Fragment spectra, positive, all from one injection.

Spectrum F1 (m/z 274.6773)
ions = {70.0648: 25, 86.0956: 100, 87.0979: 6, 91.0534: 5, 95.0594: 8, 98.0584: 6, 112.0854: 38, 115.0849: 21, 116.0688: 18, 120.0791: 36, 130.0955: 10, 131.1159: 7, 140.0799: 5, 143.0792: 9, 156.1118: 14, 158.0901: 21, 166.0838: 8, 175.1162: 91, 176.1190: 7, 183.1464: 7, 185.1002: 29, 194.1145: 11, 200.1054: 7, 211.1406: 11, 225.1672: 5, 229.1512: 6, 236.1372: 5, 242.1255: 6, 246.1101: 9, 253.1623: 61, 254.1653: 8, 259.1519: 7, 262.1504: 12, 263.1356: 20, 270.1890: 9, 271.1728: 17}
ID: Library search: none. No formula scored well. Small ions: 70.0648 C4H8N+. Commonly read as 70.0648 (proline immonium), though other structures fit. RT = 3.8 min

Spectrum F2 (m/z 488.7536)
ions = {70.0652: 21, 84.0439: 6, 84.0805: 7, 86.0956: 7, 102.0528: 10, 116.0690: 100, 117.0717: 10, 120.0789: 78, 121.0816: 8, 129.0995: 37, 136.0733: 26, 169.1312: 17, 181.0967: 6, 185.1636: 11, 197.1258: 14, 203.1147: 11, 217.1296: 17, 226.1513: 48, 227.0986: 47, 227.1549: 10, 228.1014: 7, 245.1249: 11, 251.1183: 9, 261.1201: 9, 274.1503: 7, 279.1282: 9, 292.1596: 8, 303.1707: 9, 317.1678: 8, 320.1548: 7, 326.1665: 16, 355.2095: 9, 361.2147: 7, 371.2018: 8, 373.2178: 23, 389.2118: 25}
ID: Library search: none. No formula scored well. Small ions: 86.0956 C5H12N+, 84.0805 C5H10N+, 84.0439 C4H6NO+, 70.0652 C4H8N+. Commonly read as 70.0652 (proline immonium), though other structures fit. RT = 3.8 min

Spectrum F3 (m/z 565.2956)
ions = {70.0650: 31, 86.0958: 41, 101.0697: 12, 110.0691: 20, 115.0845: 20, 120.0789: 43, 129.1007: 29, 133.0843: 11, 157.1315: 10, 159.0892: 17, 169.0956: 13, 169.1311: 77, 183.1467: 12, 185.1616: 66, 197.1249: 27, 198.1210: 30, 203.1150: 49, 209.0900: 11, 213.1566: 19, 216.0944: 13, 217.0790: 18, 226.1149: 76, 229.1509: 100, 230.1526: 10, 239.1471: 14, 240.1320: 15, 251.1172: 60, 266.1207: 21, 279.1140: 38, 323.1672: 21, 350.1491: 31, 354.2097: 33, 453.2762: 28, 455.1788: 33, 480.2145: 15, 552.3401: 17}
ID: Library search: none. No formula scored well. Small ions: 86.0958 C5H12N+, 70.0650 C4H8N+. Commonly read as 86.0958 (leucine or isoleucine immonium), 70.0650 (proline immonium), though other structures fit. RT = 3.8 min

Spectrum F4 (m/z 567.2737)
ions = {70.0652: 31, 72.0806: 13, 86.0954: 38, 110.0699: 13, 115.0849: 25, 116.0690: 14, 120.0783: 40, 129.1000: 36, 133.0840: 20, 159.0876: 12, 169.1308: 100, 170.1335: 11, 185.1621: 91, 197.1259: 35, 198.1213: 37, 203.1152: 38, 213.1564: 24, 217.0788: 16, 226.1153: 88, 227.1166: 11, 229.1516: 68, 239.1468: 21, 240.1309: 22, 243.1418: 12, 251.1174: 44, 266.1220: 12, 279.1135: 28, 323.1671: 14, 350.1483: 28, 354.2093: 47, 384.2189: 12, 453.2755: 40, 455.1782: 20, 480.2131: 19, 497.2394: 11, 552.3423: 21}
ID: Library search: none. No formula scored well. Small ions: 72.0806 C4H10N+, 70.0652 C4H8N+. Commonly read as 70.0652 (proline immonium), though other structures fit. RT = 3.8 min

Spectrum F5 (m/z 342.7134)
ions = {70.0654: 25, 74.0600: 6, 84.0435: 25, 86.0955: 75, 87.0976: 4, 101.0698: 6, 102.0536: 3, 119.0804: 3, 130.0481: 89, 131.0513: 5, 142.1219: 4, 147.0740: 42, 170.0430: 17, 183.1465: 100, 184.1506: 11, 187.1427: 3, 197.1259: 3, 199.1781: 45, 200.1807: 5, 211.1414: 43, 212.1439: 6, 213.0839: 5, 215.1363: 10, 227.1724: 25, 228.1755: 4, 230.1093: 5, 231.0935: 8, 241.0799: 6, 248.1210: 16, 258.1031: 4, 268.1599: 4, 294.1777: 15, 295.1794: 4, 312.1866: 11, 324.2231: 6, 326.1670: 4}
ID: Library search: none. No formula scored well. Small ions: 86.0955 C5H12N+, 74.0600 C3H8NO+, 70.0654 C4H8N+. Commonly read as 86.0955 (leucine or isoleucine immonium), 70.0654 (proline immonium), though other structures fit. RT = 3.8 min

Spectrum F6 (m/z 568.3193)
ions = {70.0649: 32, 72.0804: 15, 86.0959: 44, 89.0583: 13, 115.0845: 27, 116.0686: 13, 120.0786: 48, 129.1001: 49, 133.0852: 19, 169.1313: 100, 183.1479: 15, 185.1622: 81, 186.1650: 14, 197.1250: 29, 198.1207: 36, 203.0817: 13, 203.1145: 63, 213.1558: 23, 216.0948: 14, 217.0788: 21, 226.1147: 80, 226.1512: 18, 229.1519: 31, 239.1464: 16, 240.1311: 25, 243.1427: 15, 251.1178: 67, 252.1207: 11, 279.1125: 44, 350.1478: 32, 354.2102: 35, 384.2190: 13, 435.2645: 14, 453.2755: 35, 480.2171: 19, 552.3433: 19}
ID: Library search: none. No formula scored well. Small ions: 86.0959 C5H12N+, 72.0804 C4H10N+, 70.0649 C4H8N+. Commonly read as 86.0959 (leucine or isoleucine immonium), 70.0649 (proline immonium), though other structures fit. RT = 3.8 min

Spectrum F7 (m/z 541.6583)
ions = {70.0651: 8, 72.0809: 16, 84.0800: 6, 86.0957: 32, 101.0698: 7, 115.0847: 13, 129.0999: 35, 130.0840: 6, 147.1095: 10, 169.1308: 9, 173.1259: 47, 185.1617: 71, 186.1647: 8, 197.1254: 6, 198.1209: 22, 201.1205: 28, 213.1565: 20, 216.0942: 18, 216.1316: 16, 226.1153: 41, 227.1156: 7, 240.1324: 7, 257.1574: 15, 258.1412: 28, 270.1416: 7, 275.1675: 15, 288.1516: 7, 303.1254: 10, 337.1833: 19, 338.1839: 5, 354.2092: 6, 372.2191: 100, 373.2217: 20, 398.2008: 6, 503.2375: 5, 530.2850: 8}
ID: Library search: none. No formula scored well. Small ions: 86.0957 C5H12N+, 84.0800 C5H10N+, 72.0809 C4H10N+, 70.0651 C4H8N+. Commonly read as 86.0957 (leucine or isoleucine immonium), though other structures fit. RT = 3.8 min

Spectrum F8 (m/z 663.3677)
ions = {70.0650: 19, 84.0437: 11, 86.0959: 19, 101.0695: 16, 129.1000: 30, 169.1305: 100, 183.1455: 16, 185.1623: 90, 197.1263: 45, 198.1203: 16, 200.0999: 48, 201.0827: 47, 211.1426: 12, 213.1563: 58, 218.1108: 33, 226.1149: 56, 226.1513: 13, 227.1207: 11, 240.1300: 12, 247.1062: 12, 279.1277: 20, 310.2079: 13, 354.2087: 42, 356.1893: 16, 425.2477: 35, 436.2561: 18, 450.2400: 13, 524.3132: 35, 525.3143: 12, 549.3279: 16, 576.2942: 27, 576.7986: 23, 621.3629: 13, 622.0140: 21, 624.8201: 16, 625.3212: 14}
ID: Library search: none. No formula scored well. Small ions: 86.0959 C5H12N+, 84.0437 C4H6NO+, 70.0650 C4H8N+. Commonly read as 86.0959 (leucine or isoleucine immonium), 70.0650 (proline immonium), though other structures fit. RT = 3.8 min

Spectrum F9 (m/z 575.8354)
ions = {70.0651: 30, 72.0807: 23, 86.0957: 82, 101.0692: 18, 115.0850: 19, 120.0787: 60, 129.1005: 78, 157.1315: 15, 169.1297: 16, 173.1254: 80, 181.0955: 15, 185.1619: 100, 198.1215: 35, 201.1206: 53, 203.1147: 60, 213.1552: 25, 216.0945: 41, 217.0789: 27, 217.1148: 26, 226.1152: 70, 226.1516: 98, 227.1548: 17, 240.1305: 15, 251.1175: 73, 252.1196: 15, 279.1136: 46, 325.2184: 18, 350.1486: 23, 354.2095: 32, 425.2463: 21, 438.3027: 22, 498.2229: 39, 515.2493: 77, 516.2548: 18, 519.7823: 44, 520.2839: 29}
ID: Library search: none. No formula scored well. Small ions: 86.0957 C5H12N+, 72.0807 C4H10N+, 70.0651 C4H8N+. Commonly read as 86.0957 (leucine or isoleucine immonium), 70.0651 (proline immonium), though other structures fit. RT = 3.8 min

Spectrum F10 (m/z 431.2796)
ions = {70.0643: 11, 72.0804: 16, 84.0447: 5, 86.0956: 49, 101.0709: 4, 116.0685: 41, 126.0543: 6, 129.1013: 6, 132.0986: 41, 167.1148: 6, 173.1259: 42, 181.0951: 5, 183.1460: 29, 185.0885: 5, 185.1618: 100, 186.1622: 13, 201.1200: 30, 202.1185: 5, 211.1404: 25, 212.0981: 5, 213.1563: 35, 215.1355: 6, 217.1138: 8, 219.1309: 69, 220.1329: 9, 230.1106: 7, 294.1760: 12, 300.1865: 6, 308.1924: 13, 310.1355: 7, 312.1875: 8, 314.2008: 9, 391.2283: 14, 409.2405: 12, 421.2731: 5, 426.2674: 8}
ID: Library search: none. No formula scored well. Small ions: 86.0956 C5H12N+, 84.0447 C4H6NO+, 72.0804 C4H10N+, 70.0643 C4H8N+. Commonly read as 86.0956 (leucine or isoleucine immonium), though other structures fit. RT = 3.9 min

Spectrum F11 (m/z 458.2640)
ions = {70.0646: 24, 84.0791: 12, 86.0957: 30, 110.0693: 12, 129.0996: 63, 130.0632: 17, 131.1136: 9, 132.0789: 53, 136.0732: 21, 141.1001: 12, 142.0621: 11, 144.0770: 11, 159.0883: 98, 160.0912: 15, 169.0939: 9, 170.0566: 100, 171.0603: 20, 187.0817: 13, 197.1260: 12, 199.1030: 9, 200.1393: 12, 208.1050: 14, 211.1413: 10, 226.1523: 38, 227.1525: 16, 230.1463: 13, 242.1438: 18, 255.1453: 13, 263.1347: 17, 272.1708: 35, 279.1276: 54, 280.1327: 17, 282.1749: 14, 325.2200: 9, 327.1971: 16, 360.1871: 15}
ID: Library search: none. No formula scored well. Small ions: 86.0957 C5H12N+, 70.0646 C4H8N+. Commonly read as 86.0957 (leucine or isoleucine immonium), 70.0646 (proline immonium), though other structures fit. RT = 3.9 min

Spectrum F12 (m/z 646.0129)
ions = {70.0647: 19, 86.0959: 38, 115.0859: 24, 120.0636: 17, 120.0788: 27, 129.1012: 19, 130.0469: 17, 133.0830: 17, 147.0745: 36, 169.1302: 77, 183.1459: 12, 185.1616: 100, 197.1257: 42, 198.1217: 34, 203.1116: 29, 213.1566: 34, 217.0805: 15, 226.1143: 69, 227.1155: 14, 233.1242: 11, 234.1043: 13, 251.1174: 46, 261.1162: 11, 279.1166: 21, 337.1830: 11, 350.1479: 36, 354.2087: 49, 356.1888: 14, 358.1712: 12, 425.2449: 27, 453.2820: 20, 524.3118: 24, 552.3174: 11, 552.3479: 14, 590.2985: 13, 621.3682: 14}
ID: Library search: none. No formula scored well. Small ions: 115.0859 C5H11N2O+, 86.0959 C5H12N+, 70.0647 C4H8N+. Commonly read as 86.0959 (leucine or isoleucine immonium), 70.0647 (proline immonium), though other structures fit. RT = 3.9 min

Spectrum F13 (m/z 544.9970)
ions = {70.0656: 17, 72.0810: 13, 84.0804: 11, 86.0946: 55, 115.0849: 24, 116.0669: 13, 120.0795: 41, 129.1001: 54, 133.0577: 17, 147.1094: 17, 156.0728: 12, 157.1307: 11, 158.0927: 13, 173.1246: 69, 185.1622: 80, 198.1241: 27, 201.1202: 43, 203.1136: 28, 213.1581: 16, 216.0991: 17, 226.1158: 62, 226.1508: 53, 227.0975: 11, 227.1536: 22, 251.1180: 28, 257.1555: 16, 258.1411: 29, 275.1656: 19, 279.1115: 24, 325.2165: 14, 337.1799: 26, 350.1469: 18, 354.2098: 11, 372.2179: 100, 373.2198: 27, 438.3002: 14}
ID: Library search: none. No formula scored well. Small ions: 84.0804 C5H10N+, 72.0810 C4H10N+, 70.0656 C4H8N+. Commonly read as 70.0656 (proline immonium), though other structures fit. RT = 3.9 min

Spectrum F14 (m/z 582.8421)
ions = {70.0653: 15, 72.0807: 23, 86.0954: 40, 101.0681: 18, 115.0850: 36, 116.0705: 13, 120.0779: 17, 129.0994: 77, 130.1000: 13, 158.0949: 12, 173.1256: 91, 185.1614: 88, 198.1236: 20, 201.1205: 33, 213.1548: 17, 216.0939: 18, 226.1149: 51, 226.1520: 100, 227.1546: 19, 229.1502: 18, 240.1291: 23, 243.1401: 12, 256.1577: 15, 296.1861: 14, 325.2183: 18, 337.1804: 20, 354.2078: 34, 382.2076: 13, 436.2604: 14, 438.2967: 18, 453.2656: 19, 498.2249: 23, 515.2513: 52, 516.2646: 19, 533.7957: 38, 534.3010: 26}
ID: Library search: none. No formula scored well. Small ions: 116.0705 C5H10NO2+, 72.0807 C4H10N+, 70.0653 C4H8N+. RT = 4.0 min

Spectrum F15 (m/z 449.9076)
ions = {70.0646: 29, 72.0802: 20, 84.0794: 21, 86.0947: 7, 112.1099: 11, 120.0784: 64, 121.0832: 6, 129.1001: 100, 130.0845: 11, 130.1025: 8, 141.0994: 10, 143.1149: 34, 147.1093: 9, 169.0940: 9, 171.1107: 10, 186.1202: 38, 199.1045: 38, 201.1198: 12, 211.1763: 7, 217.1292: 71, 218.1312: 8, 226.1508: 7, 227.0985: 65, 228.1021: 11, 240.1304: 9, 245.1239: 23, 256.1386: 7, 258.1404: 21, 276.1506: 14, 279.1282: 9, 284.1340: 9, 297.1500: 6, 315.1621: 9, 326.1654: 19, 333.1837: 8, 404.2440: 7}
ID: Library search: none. No formula scored well. Small ions: 72.0802 C4H10N+, 70.0646 C4H8N+. Commonly read as 70.0646 (proline immonium), though other structures fit. RT = 4.0 min

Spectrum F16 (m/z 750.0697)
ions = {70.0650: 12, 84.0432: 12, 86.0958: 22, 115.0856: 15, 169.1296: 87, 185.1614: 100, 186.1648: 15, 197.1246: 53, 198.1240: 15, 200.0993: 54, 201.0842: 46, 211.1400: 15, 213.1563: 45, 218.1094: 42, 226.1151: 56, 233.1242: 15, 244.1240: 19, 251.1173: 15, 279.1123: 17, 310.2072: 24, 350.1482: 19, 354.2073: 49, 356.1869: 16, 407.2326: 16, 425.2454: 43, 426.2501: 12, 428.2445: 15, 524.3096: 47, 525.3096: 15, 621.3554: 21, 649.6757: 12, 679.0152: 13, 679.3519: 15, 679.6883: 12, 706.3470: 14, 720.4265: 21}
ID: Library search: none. No formula scored well. Small ions: 86.0958 C5H12N+, 70.0650 C4H8N+. Commonly read as 86.0958 (leucine or isoleucine immonium), though other structures fit. RT = 4.0 min

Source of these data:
Source given for the study: food metagenome
MS platform: maXis
Preparation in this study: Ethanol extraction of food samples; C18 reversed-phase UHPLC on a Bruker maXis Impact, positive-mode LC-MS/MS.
Sample metadata: extract: ethanol; method: C18 RP-UHPLC, positive mode, maXis Impact; material: Formula (go max); food group: Infant_formula_NFS
Project: GFOP - Food - Plate15 grain
